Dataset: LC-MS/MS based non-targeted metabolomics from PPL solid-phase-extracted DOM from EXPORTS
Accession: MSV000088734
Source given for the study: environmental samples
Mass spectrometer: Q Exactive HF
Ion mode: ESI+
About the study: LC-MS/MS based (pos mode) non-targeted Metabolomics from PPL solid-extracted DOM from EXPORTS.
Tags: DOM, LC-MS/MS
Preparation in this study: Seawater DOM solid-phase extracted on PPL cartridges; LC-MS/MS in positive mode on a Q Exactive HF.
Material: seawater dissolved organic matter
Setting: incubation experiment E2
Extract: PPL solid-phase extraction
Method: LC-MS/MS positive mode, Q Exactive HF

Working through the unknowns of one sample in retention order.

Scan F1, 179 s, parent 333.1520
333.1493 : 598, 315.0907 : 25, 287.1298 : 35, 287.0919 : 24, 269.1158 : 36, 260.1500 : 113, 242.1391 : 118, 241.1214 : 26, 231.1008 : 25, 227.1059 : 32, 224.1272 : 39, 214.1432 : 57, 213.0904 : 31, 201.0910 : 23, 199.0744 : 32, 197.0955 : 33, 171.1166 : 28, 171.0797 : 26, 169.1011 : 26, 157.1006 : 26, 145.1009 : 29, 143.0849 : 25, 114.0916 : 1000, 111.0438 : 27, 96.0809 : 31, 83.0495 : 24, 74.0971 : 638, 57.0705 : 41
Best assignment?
By mass alone: 114.0916 C6H12NO+, 74.0971 C4H12N+.

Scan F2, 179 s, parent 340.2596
340.2593 : 1000 [C18H34N3O3+ (precursor)], 322.2484 : 79, 322.2097 : 20, 322.1294 : 46, 322.0920 : 26, 308.1133 : 21, 304.1194 : 22, 294.1339 : 30, 294.0978 : 21, 276.1234 : 34, 262.1076 : 28, 248.0942 : 19, 230.0818 : 20, 228.1597 : 111 [C12H22NO3+], 227.1758 : 62 [C12H23N2O2+], 210.1112 : 25, 209.1644 : 121, 206.0813 : 18, 205.0854 : 18, 192.1018 : 18, 132.1024 : 22 [C6H14NO2+], 114.0917 : 469 [C6H12NO+], 113.1077 : 68 [C6H13N2+], 97.0655 : 19 [C6H9O+], 96.0813 : 242 [C6H10N+], 79.0548 : 18, 74.0971 : 123 [C4H12N+], 69.0705 : 56 [C5H9+]
Which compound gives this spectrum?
Tentative composition C18H34N3O3+.
Structure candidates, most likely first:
  6-[6-(6-aminohexanoylamino)hexanoylamino]hexanoic acid, NCCCCCC(=O)NCCCCCC(=O)NCCCCCC(=O)O as [M+H-H2O]+: 18%
  O=C1CCCCCNC(=O)CCCCCNC(=O)CCCCCN1 as [M+H]+: 16%
  not listed: 66%

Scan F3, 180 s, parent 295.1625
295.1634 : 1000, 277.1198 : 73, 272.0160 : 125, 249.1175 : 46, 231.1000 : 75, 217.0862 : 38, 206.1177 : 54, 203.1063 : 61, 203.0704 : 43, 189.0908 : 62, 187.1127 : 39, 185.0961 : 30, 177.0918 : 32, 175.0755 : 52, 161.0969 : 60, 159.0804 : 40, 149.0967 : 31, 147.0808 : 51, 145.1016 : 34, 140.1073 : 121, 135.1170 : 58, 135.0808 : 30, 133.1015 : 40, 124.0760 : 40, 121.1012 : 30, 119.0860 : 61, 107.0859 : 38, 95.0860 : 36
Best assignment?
By mass alone: 140.1073 C8H14NO+, 135.1170 C10H15+, 124.0760 C7H10NO+, 121.1012 C9H13+, 107.0859 C8H11+, 95.0860 C7H11+.

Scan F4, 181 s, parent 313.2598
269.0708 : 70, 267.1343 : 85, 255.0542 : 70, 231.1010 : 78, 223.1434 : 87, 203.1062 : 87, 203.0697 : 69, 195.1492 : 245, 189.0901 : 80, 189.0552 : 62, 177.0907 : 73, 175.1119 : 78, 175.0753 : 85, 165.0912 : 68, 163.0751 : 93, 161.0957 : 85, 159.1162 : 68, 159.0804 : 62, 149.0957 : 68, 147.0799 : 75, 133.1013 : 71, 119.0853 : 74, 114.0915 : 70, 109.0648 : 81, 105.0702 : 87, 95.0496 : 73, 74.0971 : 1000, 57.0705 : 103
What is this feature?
By mass alone: 133.1013 C10H13+, 114.0915 C6H12NO+, 109.0648 C7H9O+, 105.0702 C8H9+, 95.0496 C6H7O+, 74.0971 C4H12N+, 57.0705 C4H9+. Tentative formulas, best first: C16H33N4O2+ 0.12.

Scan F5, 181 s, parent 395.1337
395.1369 : 1000 [C19H23O9+ (precursor)], 377.1290 : 516, 359.1136 : 435 [C19H19O7+ (loss of 2 H2O)], 349.1344 : 606, 331.1174 : 865, 317.1038 : 560 [C17H17O6+ (loss of C2H6O3)], 313.1069 : 765, 303.1269 : 556, 289.1085 : 429 [C16H17O5+], 285.1472 : 362, 285.1117 : 707, 271.0964 : 677, 257.1176 : 639 [C16H17O3+], 243.1022 : 747 [C15H15O3+], 241.1228 : 472 [C16H17O2+], 239.1080 : 417 [C16H15O2+], 229.0853 : 381, 215.1072 : 579 [C14H15O2+], 213.0907 : 484, 211.1112 : 411, 201.0907 : 452, 197.0962 : 533 [C14H13O+], 195.1160 : 376, 187.1121 : 449 [C13H15O+], 187.0754 : 530 [C12H11O2+], 185.0961 : 446 [C13H13O+], 159.0807 : 464 [C11H11O+], 143.0860 : 406 [C11H11+]
What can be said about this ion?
Tentative composition C19H23O9+. This ion alone may not settle the call.

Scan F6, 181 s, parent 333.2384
315.1290 : 17, 287.1301 : 18, 269.1178 : 17, 260.1494 : 122 [C12H22NO5+ (loss of C4H11N)], 259.0999 : 15, 242.1387 : 136, 241.1230 : 16, 241.0879 : 13, 227.1071 : 20, 224.1281 : 43, 217.0857 : 12, 215.1062 : 12, 214.1434 : 46, 213.0918 : 17, 199.1116 : 18, 197.0963 : 13, 185.0963 : 16, 173.0962 : 16, 171.1175 : 15, 157.1015 : 13, 132.1025 : 14, 129.0552 : 14, 114.0916 : 1000 [C6H12NO+], 111.0445 : 18, 96.0811 : 29, 83.0497 : 12, 74.0971 : 599 [C4H12N+], 57.0706 : 50 [C4H9+]
Identity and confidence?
Likely formula C16H29NO5 ([M+NH4]+, ion C16H33N2O5+). Class: Fatty Acyls.

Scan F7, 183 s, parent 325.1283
307.1268 : 529, 289.1108 : 166, 280.1202 : 148, 279.1336 : 249, 262.1074 : 159, 261.1129 : 291 [C15H17O4+ (loss of CH2O2 + H2O)], 247.0989 : 178, 243.1014 : 180, 233.1176 : 158 [C14H17O3+ (loss of C2H4O4)], 233.0821 : 192 [C13H13O4+ (loss of C3H8O3)], 219.1025 : 171 [C13H15O3+], 217.7753 : 279, 215.1068 : 221 [C14H15O2+], 201.0912 : 184 [C13H13O2+], 191.1072 : 170 [C12H15O2+], 191.0817 : 1000, 189.0915 : 188 [C12H13O2+], 187.1120 : 204 [C13H15O+], 187.0752 : 189 [C12H11O2+], 177.0912 : 191 [C11H13O2+], 173.0961 : 205 [C12H13O+], 161.0963 : 159 [C11H13O+], 159.0807 : 186 [C11H11O+], 147.0804 : 217 [C10H11O+], 135.0807 : 164 [C9H11O+], 99.0445 : 181 [C5H7O2+], 81.0342 : 239 [C5H5O+], 69.0341 : 241 [C4H5O+]
Identity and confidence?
Tentative composition C16H21O7+.
Structure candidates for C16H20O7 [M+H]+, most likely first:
  3-(carboxymethyl)-5-(3-methoxyphenyl)heptanedioic acid, COc1cccc(C(CC(=O)O)CC(CC(=O)O)CC(=O)O)c1: 10%
  not listed: 90%

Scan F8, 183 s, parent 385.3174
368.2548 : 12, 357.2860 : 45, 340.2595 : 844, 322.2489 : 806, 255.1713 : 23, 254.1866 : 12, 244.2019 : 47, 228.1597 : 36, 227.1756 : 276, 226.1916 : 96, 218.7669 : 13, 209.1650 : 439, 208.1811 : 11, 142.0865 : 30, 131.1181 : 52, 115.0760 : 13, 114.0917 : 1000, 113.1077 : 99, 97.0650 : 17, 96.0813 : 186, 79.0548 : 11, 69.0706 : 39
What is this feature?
Neutral losses: C2H7N to 340.2595. By mass alone: 131.1181 C6H15N2O+, 114.0917 C6H12NO+, 113.1077 C6H13N2+, 96.0813 C6H10N+.

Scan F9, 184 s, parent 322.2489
322.2487 : 743 [C18H32N3O2+ (precursor)], 226.1915 : 119 [C12H24N3O+ (loss of C6H8O)], 209.1650 : 1000 [C12H21N2O+], 208.1814 : 26, 114.0917 : 476 [C6H12NO+], 113.1077 : 351 [C6H13N2+], 97.0652 : 20, 96.0813 : 370 [C6H10N+], 79.0550 : 14, 71.0862 : 15, 69.0706 : 113 [C5H9+]
What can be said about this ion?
Tentative composition C18H32N3O2+.

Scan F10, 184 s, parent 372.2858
372.2862 : 52 [C19H38N3O4+ (precursor)], 355.2600 : 13, 354.2376 : 45, 259.2016 : 24, 244.2021 : 34, 242.1751 : 45 [C13H24NO3+], 228.1595 : 161 [C12H22NO3+], 227.1755 : 525 [C12H23N2O2+], 226.1915 : 16, 224.1285 : 11, 223.1444 : 12, 209.1648 : 19, 146.1177 : 20, 131.1181 : 74 [C6H15N2O+], 114.0916 : 1000 [C6H12NO+], 113.1078 : 12, 97.0652 : 14, 96.0813 : 47 [C6H10N+], 72.0815 : 10, 69.0706 : 35
Identity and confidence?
Likely formula C19H37N3O4 ([M+H]+, ion C19H38N3O4+).

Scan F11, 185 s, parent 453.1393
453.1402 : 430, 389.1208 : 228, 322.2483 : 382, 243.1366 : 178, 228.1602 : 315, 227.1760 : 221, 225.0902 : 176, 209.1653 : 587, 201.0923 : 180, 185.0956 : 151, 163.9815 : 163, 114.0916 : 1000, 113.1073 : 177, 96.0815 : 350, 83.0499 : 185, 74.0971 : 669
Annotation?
By mass alone: 114.0916 C6H12NO+, 113.1073 C6H13N2+, 96.0815 C6H10N+, 83.0499 C5H7O+, 74.0971 C4H12N+.

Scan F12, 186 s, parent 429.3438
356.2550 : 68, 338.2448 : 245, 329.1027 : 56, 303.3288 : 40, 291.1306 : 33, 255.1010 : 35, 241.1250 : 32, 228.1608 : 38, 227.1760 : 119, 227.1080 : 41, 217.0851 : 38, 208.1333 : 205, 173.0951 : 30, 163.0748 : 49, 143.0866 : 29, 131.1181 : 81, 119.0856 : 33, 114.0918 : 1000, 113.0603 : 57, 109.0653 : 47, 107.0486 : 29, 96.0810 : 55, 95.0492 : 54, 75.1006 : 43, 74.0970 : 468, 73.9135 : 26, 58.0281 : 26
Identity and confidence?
By mass alone: 131.1181 C6H15N2O+, 114.0918 C6H12NO+, 113.0603 C6H9O2+, 96.0810 C6H10N+, 95.0492 C6H7O+, 74.0970 C4H12N+. Tentative formulas, best first: C22H45N4O4+ 0.13.

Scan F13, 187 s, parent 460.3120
441.2447 : 40, 316.1233 : 43, 315.1183 : 52, 303.3333 : 59, 210.7906 : 40, 177.1118 : 56, 133.0863 : 292 [C6H13O3+], 129.9639 : 36, 89.0603 : 451 [C4H9O2+], 76.9228 : 38, 75.9875 : 39, 74.0970 : 1000, 57.0705 : 98 [C4H9+]
Annotation?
Tentative composition C20H46NO10+.

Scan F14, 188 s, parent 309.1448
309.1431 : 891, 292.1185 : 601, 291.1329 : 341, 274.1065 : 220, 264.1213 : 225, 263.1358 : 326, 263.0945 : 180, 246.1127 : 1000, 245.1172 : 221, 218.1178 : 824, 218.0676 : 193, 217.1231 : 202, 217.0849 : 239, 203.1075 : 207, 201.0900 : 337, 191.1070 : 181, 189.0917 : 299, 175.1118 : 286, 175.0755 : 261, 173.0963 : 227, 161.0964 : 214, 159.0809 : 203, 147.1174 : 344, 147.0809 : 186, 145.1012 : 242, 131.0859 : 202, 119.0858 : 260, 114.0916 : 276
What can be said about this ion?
Neutral losses: NH3 to 292.1185. Tentative formulas, best first: C15H21N2O5+ 0.92. The first would be C15H20N2O5 as [M+H]+. Under C15H21N2O5+: peaks explained: 292.1185 C15H18NO5+, 246.1127 C14H16NO3+, 218.1178 C13H16NO2+, 217.1231 C14H17O2+, 203.1075 C13H15O2+, 191.1070 C12H15O2+, 189.0917 C12H13O2+, 175.1118 C12H15O+, 175.0755 C11H11O2+, 173.0963 C12H13O+, 161.0964 C11H13O+, 159.0809 C11H11O+, 147.1174 C11H15+, 147.0809 C10H11O+, 145.1012 C11H13+, 131.0859 C10H11+, 119.0858 C9H11+, 114.0916 C6H12NO+.

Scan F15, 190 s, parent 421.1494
403.1461 : 769, 385.1304 : 532 [C21H21O7+ (loss of 2 H2O)], 375.1515 : 703, 357.1364 : 1000, 343.1194 : 592 [C19H19O6+ (loss of C2H6O3)], 339.1237 : 690 [C20H19O5+ (loss of CH6O4)], 329.1024 : 482 [C18H17O6+ (loss of C3H8O3)], 315.1242 : 472 [C18H19O5+], 313.1462 : 598, 311.1286 : 654 [C19H19O4+], 311.0912 : 569, 293.1156 : 486, 283.1323 : 494, 283.0970 : 581 [C17H15O4+], 269.0817 : 548 [C16H13O4+], 265.0872 : 649, 255.1018 : 563 [C16H15O3+], 227.1084 : 533 [C15H15O2+], 223.1125 : 502 [C16H15O+], 209.0966 : 578 [C15H13O+], 197.0973 : 641 [C14H13O+], 195.1170 : 522 [C15H15+], 189.0903 : 513, 159.0804 : 513 [C11H11O+], 147.0801 : 655 [C10H11O+], 135.0807 : 581 [C9H11O+], 109.0656 : 524 [C7H9O+], 74.0971 : 526
Best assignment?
Tentative composition C21H25O9+.

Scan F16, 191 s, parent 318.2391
303.3243 : 109, 300.1958 : 113, 300.1268 : 180, 300.0907 : 96, 273.1808 : 180, 272.1294 : 120, 272.0973 : 165, 241.1534 : 238, 229.1225 : 97, 219.0726 : 335, 215.1039 : 100, 203.1051 : 79, 114.0917 : 1000 [C6H12NO+], 111.0441 : 100 [C6H7O2+], 99.0802 : 72 [C6H11O+], 97.0652 : 102 [C6H9O+], 74.0970 : 631 [C4H12N+], 67.0548 : 87 [C5H7+]
What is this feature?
Tentative composition C15H32N3O4+. A better scan would help confirm this.

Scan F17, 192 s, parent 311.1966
311.1992 : 102 [C16H27N2O4+ (precursor)], 293.1029 : 68, 219.1007 : 96, 205.0852 : 102, 201.0909 : 93 [C13H13O2+], 191.1069 : 76 [C12H15O2+], 187.0758 : 66, 180.1020 : 1000 [C10H14NO2+], 179.1187 : 202 [C10H15N2O+], 173.0963 : 68, 163.0757 : 65 [C10H11O2+], 162.0912 : 307 [C10H12NO+], 161.0962 : 72 [C11H13O+], 159.0808 : 82 [C11H11O+], 152.1071 : 875 [C9H14NO+], 149.0967 : 72 [C10H13O+], 135.0809 : 64 [C9H11O+], 133.1015 : 64 [C10H13+], 132.1022 : 102 [C6H14NO2+], 114.0917 : 451 [C6H12NO+], 107.0860 : 67 [C8H11+], 105.0704 : 70 [C8H9+], 97.0653 : 69 [C6H9O+], 96.0450 : 257 [C5H6NO+], 89.0603 : 88, 84.0450 : 220 [C4H6NO+], 70.0659 : 64 [C4H8N+], 59.0500 : 79 [C3H7O+]
What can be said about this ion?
Likely formula C16H26N2O4 ([M+H]+, ion C16H27N2O4+).

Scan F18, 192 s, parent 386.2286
369.0443 : 58, 368.1393 : 19, 354.1163 : 19, 351.1067 : 27, 324.0240 : 53, 323.1115 : 24, 305.1009 : 28, 259.0959 : 26, 241.1547 : 139 [C12H21N2O3+], 227.1744 : 20, 224.1276 : 77, 206.1176 : 54 [C12H16NO2+], 178.1221 : 26, 173.0962 : 25, 145.0983 : 35, 135.0811 : 23, 131.1177 : 36, 128.0708 : 253 [C6H10NO2+], 114.0917 : 1000 [C6H12NO+], 111.0446 : 69 [C6H7O2+], 100.9632 : 21, 100.0763 : 102 [C5H10NO+], 97.0654 : 20, 96.0812 : 99 [C6H10N+], 74.0971 : 689 [C4H12N+], 72.0815 : 20, 69.0708 : 32, 57.0707 : 55 [C4H9+]
Annotation?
Likely formula C18H31N3O6 ([M+H]+, ion C18H32N3O6+). A better scan would help confirm this.

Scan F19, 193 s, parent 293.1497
293.1491 : 1000 [C15H21N2O4+ (precursor)], 275.1363 : 133, 248.1274 : 102, 247.1408 : 155, 247.0952 : 134, 233.0814 : 95 [C13H13O4+ (loss of C2H8N2)], 229.0855 : 113, 219.1021 : 97 [C13H15O3+ (loss of C2H6N2O)], 206.1174 : 113 [C12H16NO2+ (loss of C3H5NO2)], 205.0862 : 112 [C12H13O3+ (loss of C3H8N2O)], 201.1274 : 87 [C14H17O+ (loss of CH4N2O3)], 201.0906 : 182, 187.1124 : 131 [C13H15O+], 187.0753 : 115 [C12H11O2+], 177.0906 : 96, 173.0965 : 164 [C12H13O+], 161.0966 : 142 [C11H13O+], 159.1169 : 116 [C12H15+], 159.0804 : 138 [C11H11O+], 157.1012 : 97 [C12H13+], 145.1013 : 135 [C11H13+], 136.0758 : 172 [C8H10NO+], 135.1166 : 88 [C10H15+], 131.0858 : 128 [C10H11+], 124.0761 : 168 [C7H10NO+], 122.0604 : 143 [C7H8NO+], 119.0858 : 117 [C9H11+], 114.0916 : 104 [C6H12NO+]
Best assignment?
Tentative composition C15H21N2O4+. A better scan would help confirm this.
